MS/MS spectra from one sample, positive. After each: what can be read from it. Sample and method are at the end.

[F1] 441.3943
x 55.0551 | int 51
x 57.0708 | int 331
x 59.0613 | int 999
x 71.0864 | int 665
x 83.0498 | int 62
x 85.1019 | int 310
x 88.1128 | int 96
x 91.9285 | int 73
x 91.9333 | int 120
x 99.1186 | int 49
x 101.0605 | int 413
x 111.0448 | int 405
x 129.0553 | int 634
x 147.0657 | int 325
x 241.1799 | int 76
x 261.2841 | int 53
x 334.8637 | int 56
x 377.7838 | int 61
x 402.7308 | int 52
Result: Ion C27H53O4+, likely [M+H]+ of C27H52O4; structure open. Class: Fatty Acyls. Confidence 0.90. Elutes at 546 s.
Ranked candidates for C27H52O4 [M+H]+: 0.14 CCCCCCCCCCCCCOC(=O)CCCCC(=O)OCCCCCCCC (in silico); 0.86 other
Assigned peaks: m/z 241.1799 C14H25O3+; m/z 147.0657 C6H11O4+; m/z 129.0553 C6H9O3+; m/z 111.0448 C6H7O2+; m/z 101.0605 C5H9O2+; m/z 99.1186 C7H15+; m/z 85.1019 C6H13+; m/z 83.0498 C5H7O+; m/z 71.0864 C5H11+; m/z 57.0708 C4H9+; m/z 55.0551 C4H7+

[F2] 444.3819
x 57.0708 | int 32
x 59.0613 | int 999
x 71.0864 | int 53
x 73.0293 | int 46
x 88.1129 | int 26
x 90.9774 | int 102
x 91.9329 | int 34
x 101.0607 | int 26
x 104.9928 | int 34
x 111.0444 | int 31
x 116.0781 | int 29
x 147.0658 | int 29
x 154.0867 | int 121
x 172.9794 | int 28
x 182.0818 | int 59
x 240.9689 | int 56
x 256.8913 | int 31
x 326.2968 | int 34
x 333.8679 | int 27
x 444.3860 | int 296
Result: Ion formula probably C29H50NO2+. Another ion of the same compound would help confirm this. Some main peaks are unassigned, so the spectrum may be mixed. Elutes at 546 s.

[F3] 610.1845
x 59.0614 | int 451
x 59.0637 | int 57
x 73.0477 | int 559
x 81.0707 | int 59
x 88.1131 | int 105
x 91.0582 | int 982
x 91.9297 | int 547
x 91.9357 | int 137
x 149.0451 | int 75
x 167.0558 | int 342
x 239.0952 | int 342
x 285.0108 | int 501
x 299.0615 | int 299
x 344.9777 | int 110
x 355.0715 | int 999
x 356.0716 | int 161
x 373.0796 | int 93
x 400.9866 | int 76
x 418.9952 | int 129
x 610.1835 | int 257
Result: Reads as siloxane background ion. Confidence 0.95. Elutes at 547 s.

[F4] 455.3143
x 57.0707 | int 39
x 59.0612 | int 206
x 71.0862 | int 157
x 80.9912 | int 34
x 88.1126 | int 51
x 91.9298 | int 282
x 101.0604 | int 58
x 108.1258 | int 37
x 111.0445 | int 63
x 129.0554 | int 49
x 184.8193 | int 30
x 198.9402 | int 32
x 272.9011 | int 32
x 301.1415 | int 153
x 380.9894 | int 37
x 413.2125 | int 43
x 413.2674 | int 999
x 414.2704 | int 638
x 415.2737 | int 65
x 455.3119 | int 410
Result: Ion formula probably C27H44NaO4+. Confidence 0.58. Elutes at 550 s.
Ranked candidates for C27H44O4 [M+Na]+: 0.29 1-O-hexadecyl 2-O-propan-2-yl benzene-1,2-dicarboxylate, CCCCCCCCCCCCCCCCOC(=O)c1ccccc1C(=O)OC(C)C; 0.71 other
Assigned peaks: m/z 455.3119 precursor; m/z 413.2674 C24H38NaO4+ (loss of C3H6); m/z 301.1415 C16H22NaO4+ (loss of C11H22); m/z 129.0554 C6H9O3+; m/z 111.0445 C6H7O2+; m/z 101.0604 C5H9O2+; m/z 71.0862 C5H11+

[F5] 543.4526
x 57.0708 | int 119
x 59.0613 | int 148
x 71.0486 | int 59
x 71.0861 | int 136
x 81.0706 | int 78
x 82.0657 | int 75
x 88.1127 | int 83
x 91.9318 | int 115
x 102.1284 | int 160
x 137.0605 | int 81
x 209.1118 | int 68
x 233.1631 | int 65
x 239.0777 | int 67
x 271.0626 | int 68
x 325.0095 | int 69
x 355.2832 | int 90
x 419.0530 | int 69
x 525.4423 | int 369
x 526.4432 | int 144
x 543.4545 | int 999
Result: Mass differences fit H2O to 525.4423. Small ions: 102.1284 C6H16N+, 88.1127 C5H14N+, 82.0657 C5H8N+, 81.0706 C6H9+, 71.0861 C5H11+, 59.0613 C2H7N2+, 57.0708 C4H9+. Elutes at 550 s.

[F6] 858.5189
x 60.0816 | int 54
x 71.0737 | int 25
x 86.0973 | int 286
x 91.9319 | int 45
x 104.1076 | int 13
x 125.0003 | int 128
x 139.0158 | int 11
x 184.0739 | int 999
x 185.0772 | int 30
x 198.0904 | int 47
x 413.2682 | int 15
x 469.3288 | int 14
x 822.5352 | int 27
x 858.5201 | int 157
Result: Small ions: 86.0973 C5H12N+, 60.0816 C3H10N+. Elutes at 557 s.

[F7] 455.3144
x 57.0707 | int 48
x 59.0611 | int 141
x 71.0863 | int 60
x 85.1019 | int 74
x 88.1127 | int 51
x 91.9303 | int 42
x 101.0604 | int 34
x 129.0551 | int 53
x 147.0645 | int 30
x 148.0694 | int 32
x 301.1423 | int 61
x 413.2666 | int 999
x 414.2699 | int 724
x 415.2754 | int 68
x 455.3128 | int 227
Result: Ion formula probably C27H44NaO4+. Confidence 0.58. Elutes at 560 s.
Ranked candidates for C27H44O4 [M+Na]+: 0.29 1-O-hexadecyl 2-O-propan-2-yl benzene-1,2-dicarboxylate, CCCCCCCCCCCCCCCCOC(=O)c1ccccc1C(=O)OC(C)C; 0.71 other
Assigned peaks: m/z 455.3128 precursor; m/z 413.2666 C24H38NaO4+ (loss of C3H6); m/z 301.1423 C16H22NaO4+ (loss of C11H22); m/z 129.0551 C6H9O3+; m/z 85.1019 C6H13+; m/z 71.0863 C5H11+; m/z 57.0707 C4H9+

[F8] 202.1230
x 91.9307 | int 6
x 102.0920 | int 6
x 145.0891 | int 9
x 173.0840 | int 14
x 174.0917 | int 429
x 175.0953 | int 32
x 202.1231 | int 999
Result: [M+H]+ of C13H15NO; best candidate, uncertain: 6-ethoxy-2,4-dimethylquinoline, CCOc1ccc2nc(C)cc(C)c2c1. Confidence 0.67. Elutes at 561 s.
Ranked candidates for C13H15NO [M+H]+: 0.67 6-ethoxy-2,4-dimethylquinoline, CCOc1ccc2nc(C)cc(C)c2c1; 0.33 other
Assigned peaks: m/z 202.1231 precursor; m/z 174.0917 C11H12NO+ (loss of C2H4)

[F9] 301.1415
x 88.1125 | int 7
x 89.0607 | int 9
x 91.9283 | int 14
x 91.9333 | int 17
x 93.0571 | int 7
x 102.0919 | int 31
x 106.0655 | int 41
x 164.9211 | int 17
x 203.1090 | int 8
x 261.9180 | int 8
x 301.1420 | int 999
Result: Small ions: 89.0607 C4H9O2+, 88.1125 C5H14N+. Often a marker: 89.0607 (polyethylene glycol unit); isomers are possible. Elutes at 563 s.

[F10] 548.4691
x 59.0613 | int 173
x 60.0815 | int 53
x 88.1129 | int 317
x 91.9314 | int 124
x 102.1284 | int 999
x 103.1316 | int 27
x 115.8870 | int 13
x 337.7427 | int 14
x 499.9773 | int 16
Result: Small ions: 102.1284 C6H16N+, 88.1129 C5H14N+, 60.0815 C3H10N+, 59.0613 C2H7N2+. Elutes at 564 s.

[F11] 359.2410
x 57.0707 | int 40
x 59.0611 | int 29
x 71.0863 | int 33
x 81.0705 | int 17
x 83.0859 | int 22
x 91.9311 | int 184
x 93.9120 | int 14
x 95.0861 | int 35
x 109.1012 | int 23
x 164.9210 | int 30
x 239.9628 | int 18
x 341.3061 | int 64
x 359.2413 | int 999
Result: The ion is C17H36NaO6+. Another ion of the same compound would help confirm this. Elutes at 565 s.

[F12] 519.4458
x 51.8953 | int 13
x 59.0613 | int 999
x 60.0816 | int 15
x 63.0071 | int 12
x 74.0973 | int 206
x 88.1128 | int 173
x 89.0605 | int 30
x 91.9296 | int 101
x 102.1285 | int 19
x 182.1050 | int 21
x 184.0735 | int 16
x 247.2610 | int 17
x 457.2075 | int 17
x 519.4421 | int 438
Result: Small ions: 88.1128 C5H14N+, 74.0973 C4H12N+, 59.0613 C2H7N2+. Elutes at 565 s.

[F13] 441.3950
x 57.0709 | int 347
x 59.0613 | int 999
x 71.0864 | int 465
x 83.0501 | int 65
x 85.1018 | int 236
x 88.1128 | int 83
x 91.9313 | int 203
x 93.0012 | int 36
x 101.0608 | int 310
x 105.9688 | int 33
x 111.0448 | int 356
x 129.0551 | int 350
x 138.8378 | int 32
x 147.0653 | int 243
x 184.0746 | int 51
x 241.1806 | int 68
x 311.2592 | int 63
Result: Ion C27H53O4+, likely [M+H]+ of C27H52O4; structure open. Class: Fatty Acyls. Confidence 0.90. Elutes at 566 s.
Ranked candidates for C27H52O4 [M+H]+: 0.14 CCCCCCCCCCCCCOC(=O)CCCCC(=O)OCCCCCCCC (in silico); 0.86 other
Assigned peaks: m/z 311.2592 C19H35O3+ (loss of C8H18O); m/z 241.1806 C14H25O3+; m/z 147.0653 C6H11O4+; m/z 129.0551 C6H9O3+; m/z 111.0448 C6H7O2+; m/z 101.0608 C5H9O2+; m/z 85.1018 C6H13+; m/z 83.0501 C5H7O+; m/z 71.0864 C5H11+; m/z 57.0709 C4H9+

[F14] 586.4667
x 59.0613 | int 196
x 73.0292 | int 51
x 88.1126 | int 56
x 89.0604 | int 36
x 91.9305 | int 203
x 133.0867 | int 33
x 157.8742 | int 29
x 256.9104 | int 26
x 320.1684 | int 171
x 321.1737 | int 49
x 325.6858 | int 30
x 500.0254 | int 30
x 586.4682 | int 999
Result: Small ions: 89.0604 C4H9O2+, 88.1126 C5H14N+, 73.0292 C3H5O2+, 59.0613 C2H7N2+. Often a marker: 89.0604 (polyethylene glycol unit); isomers are possible. Elutes at 570 s.

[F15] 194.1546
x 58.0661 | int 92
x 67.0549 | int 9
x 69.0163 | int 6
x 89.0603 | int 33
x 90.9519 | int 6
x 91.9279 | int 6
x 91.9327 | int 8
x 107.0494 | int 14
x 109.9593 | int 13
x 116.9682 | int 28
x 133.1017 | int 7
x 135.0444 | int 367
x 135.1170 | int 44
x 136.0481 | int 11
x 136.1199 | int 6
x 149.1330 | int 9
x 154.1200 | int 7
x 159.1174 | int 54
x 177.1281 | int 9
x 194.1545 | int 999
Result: Mass differences fit H2O + NH3 to 159.1174. Small ions: 58.0661 C3H8N+. Elutes at 570 s.

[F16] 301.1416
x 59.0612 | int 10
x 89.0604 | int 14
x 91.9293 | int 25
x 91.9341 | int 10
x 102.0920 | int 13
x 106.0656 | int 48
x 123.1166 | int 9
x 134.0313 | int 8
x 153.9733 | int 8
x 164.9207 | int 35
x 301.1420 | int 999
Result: Small ions: 89.0604 C4H9O2+, 59.0612 C2H7N2+. Often a marker: 89.0604 (polyethylene glycol unit); isomers are possible. Elutes at 571 s.

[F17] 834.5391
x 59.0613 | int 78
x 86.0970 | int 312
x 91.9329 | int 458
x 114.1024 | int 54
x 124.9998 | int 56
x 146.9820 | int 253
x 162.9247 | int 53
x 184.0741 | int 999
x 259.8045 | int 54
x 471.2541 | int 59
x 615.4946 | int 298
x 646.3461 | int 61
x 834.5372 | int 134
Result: Small ions: 86.0970 C5H12N+, 59.0613 C2H7N2+. Elutes at 573 s.

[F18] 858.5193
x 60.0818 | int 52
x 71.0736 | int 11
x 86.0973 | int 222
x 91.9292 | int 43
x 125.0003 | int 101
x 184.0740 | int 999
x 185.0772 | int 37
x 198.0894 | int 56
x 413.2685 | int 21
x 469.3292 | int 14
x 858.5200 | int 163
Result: Small ions: 86.0973 C5H12N+, 60.0818 C3H10N+. Elutes at 575 s.

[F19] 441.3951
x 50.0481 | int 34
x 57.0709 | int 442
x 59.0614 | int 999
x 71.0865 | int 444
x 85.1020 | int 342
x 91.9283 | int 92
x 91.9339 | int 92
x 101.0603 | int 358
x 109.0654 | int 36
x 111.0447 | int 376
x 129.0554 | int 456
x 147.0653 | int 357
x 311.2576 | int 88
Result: Ion C27H53O4+, likely [M+H]+ of C27H52O4; structure open. Class: Fatty Acyls. Confidence 0.90. Elutes at 575 s.
Ranked candidates for C27H52O4 [M+H]+: 0.14 CCCCCCCCCCCCCOC(=O)CCCCC(=O)OCCCCCCCC (in silico); 0.86 other
Assigned peaks: m/z 311.2576 C19H35O3+ (loss of C8H18O); m/z 147.0653 C6H11O4+; m/z 129.0554 C6H9O3+; m/z 111.0447 C6H7O2+; m/z 101.0603 C5H9O2+; m/z 85.1020 C6H13+; m/z 71.0865 C5H11+; m/z 57.0709 C4H9+

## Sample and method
Sample origin: Homo sapiens
Mass spectrometer: Q-Exactive
Preparation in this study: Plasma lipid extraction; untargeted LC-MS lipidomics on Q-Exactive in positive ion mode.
Material: plasma
Method: positive mode LC-MS, Q-Exactive
Clinical group: normal control
Dataset: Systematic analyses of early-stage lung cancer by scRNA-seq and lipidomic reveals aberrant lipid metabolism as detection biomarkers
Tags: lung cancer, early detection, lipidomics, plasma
